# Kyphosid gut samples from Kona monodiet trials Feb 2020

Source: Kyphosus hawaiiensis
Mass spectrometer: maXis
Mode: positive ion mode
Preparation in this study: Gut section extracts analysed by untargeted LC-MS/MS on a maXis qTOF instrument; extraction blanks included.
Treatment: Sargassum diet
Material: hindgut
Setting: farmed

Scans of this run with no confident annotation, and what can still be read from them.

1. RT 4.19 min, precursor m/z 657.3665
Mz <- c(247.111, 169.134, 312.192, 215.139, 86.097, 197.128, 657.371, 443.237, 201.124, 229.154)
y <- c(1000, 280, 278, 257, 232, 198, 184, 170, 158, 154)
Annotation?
Tentative composition C30H53N6O8S+. This scan alone may not settle the call. (p = 0.66).
Peak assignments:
- 86.097 C5H12N+
- 169.134 C9H17N2O+
- 197.128 C10H17N2O2+
- 201.124 C9H17N2O3+
- 215.139 C10H19N2O3+
- 312.192 C15H26N3O4+
- 443.237 C19H33N5O7+•
- 657.371 C30H53N6O8S+ precursor

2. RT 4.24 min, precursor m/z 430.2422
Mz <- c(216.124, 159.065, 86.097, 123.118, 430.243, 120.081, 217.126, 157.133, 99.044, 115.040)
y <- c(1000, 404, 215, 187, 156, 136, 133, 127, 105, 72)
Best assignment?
Likely COC(=O)CCC(=O)OCCN1C(C)(C)CC(OC(=O)CCC(=O)OC)CC1(C)C (C21H35NO8, [M+H]+). Class: Carboxylic acids and derivatives. (p = 0.76).
Possible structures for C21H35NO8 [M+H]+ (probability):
- COC(=O)CCC(=O)OCCN1C(C)(C)CC(OC(=O)CCC(=O)OC)CC1(C)C: 0.76
- not listed: 0.24
Peak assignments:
- 86.097 C5H12N+
- 99.044 C5H7O2+
- 115.040 C5H7O3+ (piece *C(=O)CCC(=O)OC)
- 120.081 C8H10N+
- 123.118 C9H15+
- 159.065 C7H11O4+ (piece *CCOC(=O)CCC(=O)OC)
- 216.124 C10H18NO4+
- 430.243 C21H36NO8+ precursor

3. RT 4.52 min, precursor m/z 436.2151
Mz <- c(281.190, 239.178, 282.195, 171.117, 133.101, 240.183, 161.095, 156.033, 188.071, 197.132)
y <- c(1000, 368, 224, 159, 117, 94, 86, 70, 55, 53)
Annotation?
Low-mass fragments fit 171.117 C13H15+, 133.101 C10H13+.

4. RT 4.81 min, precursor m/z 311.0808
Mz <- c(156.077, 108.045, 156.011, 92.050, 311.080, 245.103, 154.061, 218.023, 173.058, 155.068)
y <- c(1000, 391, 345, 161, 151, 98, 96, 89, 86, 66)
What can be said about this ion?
Likely Sulfadimethoxine, COc1cc(NS(=O)(=O)c2ccc(N)cc2)nc(OC)n1 (C12H14N4O4S, [M+H]+). Class: Benzene and substituted derivatives. (p = 0.79).
Possible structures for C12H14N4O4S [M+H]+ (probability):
- Sulfadimethoxine, COc1cc(NS(=O)(=O)c2ccc(N)cc2)nc(OC)n1: 0.79
- sulphamoprine, COc1cc(OC)nc(NS(=O)(=O)c2ccc(N)cc2)n1: 0.09
- Sulfadoxine, COc1ncnc(NS(=O)(=O)c2ccc(N)cc2)c1OC: 0.05
- not listed: 0.07
Peak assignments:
- 92.050 C6H6N+ (piece *c1ccc(N)cc1)
- 108.045 C6H6NO+
- 154.061 C6H8N3O2+ (piece *Nc1cc(OC)nc(OC)n1)
- 156.011 C6H6NO2S+ (piece *S(=O)(=O)c1ccc(N)cc1)
- 156.077 C6H10N3O2+ (piece *Nc1cc(OC)nc(OC)n1)
- 218.023 C6H8N3O4S+ (piece *S(=O)(=O)Nc1cc(OC)nc(OC)n1)
- 311.080 C12H15N4O4S+ precursor

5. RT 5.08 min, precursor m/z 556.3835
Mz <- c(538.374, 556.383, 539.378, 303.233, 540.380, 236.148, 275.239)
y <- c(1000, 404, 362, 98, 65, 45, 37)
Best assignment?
Tentative composition C30H54NO8+. (p = 0.69).
Peak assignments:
- 303.233 C20H31O2+
- 538.374 C30H52NO7+ (H2O lost)
- 556.383 C30H54NO8+ precursor

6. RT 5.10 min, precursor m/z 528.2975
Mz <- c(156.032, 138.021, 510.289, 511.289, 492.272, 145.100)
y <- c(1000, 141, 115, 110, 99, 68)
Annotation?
Tentative composition C27H46NO7S+. This ion alone may not settle the call.

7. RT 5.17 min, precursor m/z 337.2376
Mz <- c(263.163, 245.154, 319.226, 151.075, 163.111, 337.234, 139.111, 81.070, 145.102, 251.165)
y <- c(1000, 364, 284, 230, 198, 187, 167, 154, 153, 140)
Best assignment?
C20H33O4+; most likely C20H32O4 as [M+H]+. No structure assigned. This scan alone may not settle the call. (p = 0.79).
Possible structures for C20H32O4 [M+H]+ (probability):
- PGB1, CCCCCC(O)C=CC1=C(CCCCCCC(=O)O)C(=O)CC1: 0.18
- not listed: 0.82
Peak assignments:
- 81.070 C6H9+
- 139.111 C9H15O+
- 145.102 C11H13+
- 151.075 C9H11O2+
- 163.111 C11H15O+
- 251.165 C15H23O3+ (C5H10O lost)
- 319.226 C20H31O3+ (H2O lost)

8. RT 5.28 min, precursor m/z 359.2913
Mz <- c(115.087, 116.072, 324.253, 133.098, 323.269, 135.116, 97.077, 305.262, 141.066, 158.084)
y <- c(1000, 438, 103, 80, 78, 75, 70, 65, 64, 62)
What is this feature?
[M+H]+ of C19H38N2O4; a weak lead is 3-hydroxytetradecanoyl ornithine, CCCCCCCCCCCC(O)CC(=O)NC(CCCN)C(=O)O or something close to it. Class: Carboxylic acids and derivatives. (p = 0.69).
Possible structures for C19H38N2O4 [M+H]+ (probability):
- 3-hydroxytetradecanoyl ornithine, CCCCCCCCCCCC(O)CC(=O)NC(CCCN)C(=O)O: 0.69
- not listed: 0.31
Peak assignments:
- 97.077 C5H9N2+
- 115.087 C5H11N2O+
- 133.098 C5H13N2O2+
- 141.066 C6H9N2O2+

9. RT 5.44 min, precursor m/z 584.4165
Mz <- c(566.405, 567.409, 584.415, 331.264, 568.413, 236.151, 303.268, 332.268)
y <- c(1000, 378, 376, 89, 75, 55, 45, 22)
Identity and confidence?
C32H58NO8+; most likely C32H57NO8 as [M+H]+. No structure assigned. (p = 0.74).
Peak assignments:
- 236.151 C10H22NO5+
- 303.268 C21H35O+
- 331.264 C22H35O2+
- 566.405 C32H56NO7+ (H2O lost)
- 584.415 C32H58NO8+ precursor

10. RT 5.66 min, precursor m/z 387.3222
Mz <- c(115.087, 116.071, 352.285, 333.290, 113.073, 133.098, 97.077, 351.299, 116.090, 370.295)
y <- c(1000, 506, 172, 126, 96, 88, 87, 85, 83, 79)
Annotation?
[M+H]+ of C21H42N2O4; a weak lead is 3-hydroxyhexadecanoyl ornithine, CCCCCCCCCCCCCC(O)CC(=O)NC(CCCN)C(=O)O or something close to it. Class: Carboxylic acids and derivatives. (p = 0.60).
Possible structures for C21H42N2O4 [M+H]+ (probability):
- 3-hydroxyhexadecanoyl ornithine, CCCCCCCCCCCCCC(O)CC(=O)NC(CCCN)C(=O)O: 0.60
- not listed: 0.40
Peak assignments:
- 97.077 C5H9N2+
- 115.087 C5H11N2O+
- 116.071 C5H10NO2+
- 133.098 C5H13N2O2+
- 333.290 C21H37N2O+ (3 H2O lost)
- 352.285 C21H38NO3+ (H2O + NH3 lost)
- 370.295 C21H40NO4+ (NH3 lost)

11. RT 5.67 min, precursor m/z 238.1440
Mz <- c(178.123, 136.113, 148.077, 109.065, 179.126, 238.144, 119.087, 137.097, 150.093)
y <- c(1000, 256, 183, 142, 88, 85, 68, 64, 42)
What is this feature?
C13H20NO3+; most likely C13H19NO3 as [M+H]+. No structure assigned. (p = 0.86).
Peak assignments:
- 109.065 C7H9O+
- 136.113 C9H14N+
- 148.077 C9H10NO+ (C4H10O2 lost)
- 178.123 C11H16NO+ (C2H4O2 lost)
- 238.144 C13H20NO3+ precursor

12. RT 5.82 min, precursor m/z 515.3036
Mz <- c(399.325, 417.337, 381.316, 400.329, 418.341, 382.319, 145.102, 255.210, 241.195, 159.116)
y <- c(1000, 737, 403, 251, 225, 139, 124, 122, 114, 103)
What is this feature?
C27H47O7S+; most likely C27H46O7S as [M+H]+. No structure assigned.

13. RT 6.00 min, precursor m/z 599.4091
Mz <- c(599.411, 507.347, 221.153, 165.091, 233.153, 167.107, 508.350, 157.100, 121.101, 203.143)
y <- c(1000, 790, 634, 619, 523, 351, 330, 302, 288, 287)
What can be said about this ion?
Tentative composition C40H55O4+. (p = 0.79).
Peak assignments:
- 121.101 C9H13+
- 165.091 C10H13O2+
- 167.107 C10H15O2+
- 203.143 C14H19O+
- 507.347 C33H47O4+ (C7H8 lost)
- 599.411 C40H55O4+ precursor

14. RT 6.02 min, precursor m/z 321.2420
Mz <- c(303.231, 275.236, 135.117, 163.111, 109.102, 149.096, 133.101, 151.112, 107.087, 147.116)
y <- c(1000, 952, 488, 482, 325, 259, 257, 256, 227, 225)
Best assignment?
Ion formula C20H33O3+; adduct and structure open. (p = 1.00).
Peak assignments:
- 107.087 C8H11+
- 109.102 C8H13+
- 133.101 C10H13+
- 135.117 C10H15+
- 147.116 C11H15+
- 149.096 C10H13O+
- 151.112 C10H15O+
- 163.111 C11H15O+

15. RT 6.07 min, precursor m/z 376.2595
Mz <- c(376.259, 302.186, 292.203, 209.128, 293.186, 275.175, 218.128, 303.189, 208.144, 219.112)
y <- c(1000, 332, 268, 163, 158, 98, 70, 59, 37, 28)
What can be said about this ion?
Likely CC(C)(C)C(=O)Nc1cc(NC(=O)C(C)(C)C)cc(NC(=O)C(C)(C)C)c1 (C21H33N3O3, [M+H]+). Class: Benzene and substituted derivatives. (p = 0.71).
Possible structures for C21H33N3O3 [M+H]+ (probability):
- CC(C)(C)C(=O)Nc1cc(NC(=O)C(C)(C)C)cc(NC(=O)C(C)(C)C)c1: 0.71
- not listed: 0.29
Peak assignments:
- 209.128 C11H17N2O2+
- 219.112 C12H15N2O2+
- 275.175 C16H23N2O2+ (piece *c1cc(NC(=O)C(C)(C)C)cc(NC(=O)C(C)(C)C)c1)
- 292.203 C16H26N3O2+ (piece *Nc1cc(NC(=O)C(C)(C)C)cc(NC(=O)C(C)(C)C)c1)
- 293.186 C16H25N2O3+ (C5H9N lost)
- 302.186 C17H24N3O2+ (C4H10O lost)
- 376.259 C21H34N3O3+ precursor

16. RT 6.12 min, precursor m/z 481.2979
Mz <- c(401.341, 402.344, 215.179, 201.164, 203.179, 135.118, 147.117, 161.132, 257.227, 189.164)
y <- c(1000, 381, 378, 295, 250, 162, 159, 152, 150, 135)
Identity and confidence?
C27H45O5S+; most likely C27H48O7S as [M+H-2H2O]+. No structure assigned. Class: Steroids and steroid derivatives. (p = 0.82).
Peak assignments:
- 135.118 C10H15+
- 147.117 C11H15+
- 161.132 C12H17+
- 189.164 C14H21+
- 201.164 C15H21+
- 215.179 C16H23+
- 257.227 C19H29+
- 401.341 C27H45O2+ (SO3 lost)

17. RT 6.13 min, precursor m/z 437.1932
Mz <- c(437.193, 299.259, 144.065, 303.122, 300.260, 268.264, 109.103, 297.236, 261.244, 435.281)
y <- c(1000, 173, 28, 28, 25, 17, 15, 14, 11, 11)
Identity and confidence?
Tentative composition C24H30NaO6+.

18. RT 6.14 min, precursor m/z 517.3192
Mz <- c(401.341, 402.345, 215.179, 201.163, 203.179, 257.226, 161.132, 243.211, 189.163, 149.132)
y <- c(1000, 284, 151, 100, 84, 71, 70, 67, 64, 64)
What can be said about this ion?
C27H49O7S+; most likely C27H48O7S as [M+H]+. No structure assigned.

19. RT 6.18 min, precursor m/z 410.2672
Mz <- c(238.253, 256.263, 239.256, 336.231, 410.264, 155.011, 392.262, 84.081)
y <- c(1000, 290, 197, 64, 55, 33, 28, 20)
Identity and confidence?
Tentatively the lipid LPE O-14:1 (C19H40NO6P, [M+H]+). This scan alone may not settle the call. (p = 0.65).
Peak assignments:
- 238.253 C16H32N+
- 336.231 C16H35NO4P+ (C3H6O2 lost)
- 410.264 C19H41NO6P+ precursor

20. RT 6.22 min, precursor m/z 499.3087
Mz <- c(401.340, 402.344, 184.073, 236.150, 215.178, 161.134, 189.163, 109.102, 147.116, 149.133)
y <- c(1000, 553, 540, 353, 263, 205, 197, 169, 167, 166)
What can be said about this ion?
Low-mass fragments fit 149.133 C11H17+.

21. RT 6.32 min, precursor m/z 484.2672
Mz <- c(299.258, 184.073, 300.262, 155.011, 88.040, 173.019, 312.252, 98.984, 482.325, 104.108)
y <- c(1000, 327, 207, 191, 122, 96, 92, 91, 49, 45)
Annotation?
Tentatively the lipid LPS 15:0 (C21H42NO9P, [M+H]+). (p = 0.60).
Peak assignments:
- 88.040 C3H6NO2+
- 98.984 H4O4P+
- 104.108 C5H14NO+
- 155.011 C3H8O5P+
- 184.073 C9H12O4+•
- 299.258 C18H35O3+

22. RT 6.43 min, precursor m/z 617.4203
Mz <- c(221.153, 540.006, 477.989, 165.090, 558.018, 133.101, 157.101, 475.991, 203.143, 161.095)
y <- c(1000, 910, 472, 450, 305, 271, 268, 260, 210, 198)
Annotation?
Low-mass fragments fit 157.101 C12H13+, 133.101 C10H13+.

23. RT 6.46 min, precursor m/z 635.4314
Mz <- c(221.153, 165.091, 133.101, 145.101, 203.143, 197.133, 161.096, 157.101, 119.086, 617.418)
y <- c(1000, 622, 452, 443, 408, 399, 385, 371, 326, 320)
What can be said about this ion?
C40H59O6+; most likely C40H58O6 as [M+H]+. No structure assigned. Class: Prenol lipids. (p = 0.78).
Peak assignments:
- 119.086 C9H11+
- 133.101 C10H13+
- 145.101 C11H13+
- 157.101 C12H13+
- 161.096 C11H13O+
- 165.091 C10H13O2+
- 197.133 C15H17+
- 203.143 C14H19O+

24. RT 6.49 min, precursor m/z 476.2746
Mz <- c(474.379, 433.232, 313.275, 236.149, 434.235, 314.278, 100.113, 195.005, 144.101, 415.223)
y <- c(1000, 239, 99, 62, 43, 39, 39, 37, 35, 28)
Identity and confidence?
Ion formula C21H44NNaO7P+; adduct and structure open. Some main peaks are unassigned, so the spectrum may be mixed.

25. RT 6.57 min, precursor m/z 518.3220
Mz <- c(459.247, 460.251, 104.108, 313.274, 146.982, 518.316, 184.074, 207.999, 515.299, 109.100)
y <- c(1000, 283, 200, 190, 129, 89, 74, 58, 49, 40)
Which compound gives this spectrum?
Ion formula C24H50NNaO7P+; adduct and structure open.

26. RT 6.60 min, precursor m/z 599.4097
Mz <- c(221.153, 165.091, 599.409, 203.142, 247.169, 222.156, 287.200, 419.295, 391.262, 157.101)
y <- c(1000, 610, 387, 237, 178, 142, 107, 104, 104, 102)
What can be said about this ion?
Tentative composition C40H55O4+. Class: Prenol lipids. (p = 0.76).
Peak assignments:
- 157.101 C12H13+
- 165.091 C10H13O2+
- 221.153 C14H21O2+
- 419.295 C29H39O2+
- 599.409 C40H55O4+ precursor

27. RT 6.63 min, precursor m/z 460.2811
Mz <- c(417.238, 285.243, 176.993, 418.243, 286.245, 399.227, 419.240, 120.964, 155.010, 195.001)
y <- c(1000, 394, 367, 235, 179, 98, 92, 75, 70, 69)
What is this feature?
Tentatively the lipid LPE O-16:1 (C21H44NO6P, [M+Na]+). (p = 0.64).
Peak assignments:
- 176.993 C3H7NaO5P+
- 285.243 C17H33O3+
- 399.227 C19H37NaO5P+ (C2H7NO lost)
- 417.238 C19H39NaO6P+ (C2H5N lost)

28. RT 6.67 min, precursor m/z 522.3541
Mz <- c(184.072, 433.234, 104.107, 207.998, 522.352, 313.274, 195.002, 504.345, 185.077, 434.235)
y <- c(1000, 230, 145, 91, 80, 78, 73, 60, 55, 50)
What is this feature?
Ion formula C26H53NO7P+; adduct and structure open. This scan alone may not settle the call.

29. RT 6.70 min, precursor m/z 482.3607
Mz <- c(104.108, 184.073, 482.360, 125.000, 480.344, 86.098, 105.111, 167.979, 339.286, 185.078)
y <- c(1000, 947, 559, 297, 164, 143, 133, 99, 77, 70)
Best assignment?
Likely the lipid LPC O-16:0 (C24H52NO6P, [M+H]+). (p = 0.74).
Peak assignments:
- 104.108 C5H14NO+
- 125.000 C2H6O4P+
- 184.073 C5H15NO4P+
- 482.360 C24H53NO6P+ precursor

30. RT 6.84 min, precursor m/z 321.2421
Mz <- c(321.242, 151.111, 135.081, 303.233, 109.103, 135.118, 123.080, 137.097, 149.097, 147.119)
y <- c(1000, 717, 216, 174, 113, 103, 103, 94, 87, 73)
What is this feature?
C20H33O3+; most likely C20H32O3 as [M+H]+. No structure assigned. (p = 0.73).
Peak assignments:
- 135.081 C9H11O+
- 135.118 C10H15+
- 137.097 C9H13O+
- 149.097 C10H13O+
- 151.111 C10H15O+
- 303.233 C20H31O2+ (H2O lost)
- 321.242 C20H33O3+ precursor

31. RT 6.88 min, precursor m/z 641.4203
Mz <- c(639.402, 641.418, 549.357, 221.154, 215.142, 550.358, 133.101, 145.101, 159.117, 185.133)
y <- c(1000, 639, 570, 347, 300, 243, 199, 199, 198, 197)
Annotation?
C42H57O5+; most likely C42H56O5 as [M+H]+. No structure assigned. This scan alone may not settle the call. (p = 0.72).
Possible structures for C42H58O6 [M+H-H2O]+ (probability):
- Fucoxanthin, CC(=O)OC1CC(C)(C)C(=C=CC(C)=CC=CC(C)=CC=CC=C(C)C=CC=C(C)C(=O)CC23OC2(C)CC(O)CC3(C)C)C(C)(O)C1: 0.18
- not listed: 0.82
Peak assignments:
- 133.101 C10H13+
- 145.101 C11H13+
- 159.117 C12H15+
- 185.133 C14H17+
- 221.154 C14H21O2+
- 549.357 C35H49O5+ (C7H8 lost)
- 641.418 C42H57O5+ precursor

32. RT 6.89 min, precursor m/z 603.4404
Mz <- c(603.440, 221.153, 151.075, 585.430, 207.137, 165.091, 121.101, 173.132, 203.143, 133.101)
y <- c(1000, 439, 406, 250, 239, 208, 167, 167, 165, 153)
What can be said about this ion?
Tentative composition C40H59O4+. Class: Prenol lipids. (p = 0.89).
Peak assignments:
- 121.101 C9H13+
- 133.101 C10H13+
- 151.075 C9H11O2+
- 165.091 C10H13O2+
- 173.132 C13H17+
- 203.143 C14H19O+
- 221.153 C14H21O2+
- 603.440 C40H59O4+ precursor

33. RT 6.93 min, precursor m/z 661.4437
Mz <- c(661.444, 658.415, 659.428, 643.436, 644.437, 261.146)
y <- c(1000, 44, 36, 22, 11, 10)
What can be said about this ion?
C40H62NaO6+; most likely C40H62O6 as [M+Na]+. No structure assigned.

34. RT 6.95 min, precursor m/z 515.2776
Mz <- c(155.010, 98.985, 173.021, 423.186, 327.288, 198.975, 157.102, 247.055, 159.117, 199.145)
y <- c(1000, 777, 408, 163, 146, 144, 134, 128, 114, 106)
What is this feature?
Tentative composition C26H44O8P+. This ion alone may not settle the call. (p = 0.72).
Peak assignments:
- 98.985 H4O4P+
- 155.010 C3H8O5P+
- 157.102 C12H13+
- 159.117 C12H15+
- 173.021 C3H10O6P+
